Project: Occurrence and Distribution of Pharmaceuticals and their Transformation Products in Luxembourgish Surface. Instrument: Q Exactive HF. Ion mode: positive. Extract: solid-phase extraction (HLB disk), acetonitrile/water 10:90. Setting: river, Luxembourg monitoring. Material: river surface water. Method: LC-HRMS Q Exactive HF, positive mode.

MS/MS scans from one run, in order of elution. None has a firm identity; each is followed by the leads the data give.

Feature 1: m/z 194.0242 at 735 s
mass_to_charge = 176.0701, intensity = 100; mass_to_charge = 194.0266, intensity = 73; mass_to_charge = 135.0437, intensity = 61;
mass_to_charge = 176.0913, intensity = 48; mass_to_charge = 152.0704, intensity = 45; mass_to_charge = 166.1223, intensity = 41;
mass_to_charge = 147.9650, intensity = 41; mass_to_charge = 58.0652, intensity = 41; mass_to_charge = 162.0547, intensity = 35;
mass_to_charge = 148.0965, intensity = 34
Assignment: By mass alone: 58.0652 C3H8N+.

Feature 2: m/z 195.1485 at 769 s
mass_to_charge = 135.1165, intensity = 100, annotation = C10H15+; mass_to_charge = 89.0596, intensity = 46; mass_to_charge = 195.1488, intensity = 33, annotation = C11H19N2O+ precursor;
mass_to_charge = 177.0907, intensity = 19; mass_to_charge = 107.0853, intensity = 16, annotation = C8H11+; mass_to_charge = 133.0857, intensity = 14;
mass_to_charge = 163.0751, intensity = 10; mass_to_charge = 149.0960, intensity = 10, annotation = C10H13O+; mass_to_charge = 93.0697, intensity = 9, annotation = C7H9+;
mass_to_charge = 177.0543, intensity = 8
Assignment: Best ion formula, uncertain: C11H19N2O+. (p = 0.61)

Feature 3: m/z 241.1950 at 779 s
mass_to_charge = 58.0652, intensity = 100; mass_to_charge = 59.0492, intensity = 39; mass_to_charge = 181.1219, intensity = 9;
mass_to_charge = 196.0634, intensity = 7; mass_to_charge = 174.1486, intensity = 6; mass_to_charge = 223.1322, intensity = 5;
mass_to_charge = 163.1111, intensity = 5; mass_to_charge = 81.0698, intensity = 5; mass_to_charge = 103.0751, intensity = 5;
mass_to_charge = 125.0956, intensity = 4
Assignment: By mass alone: 81.0698 C6H9+.
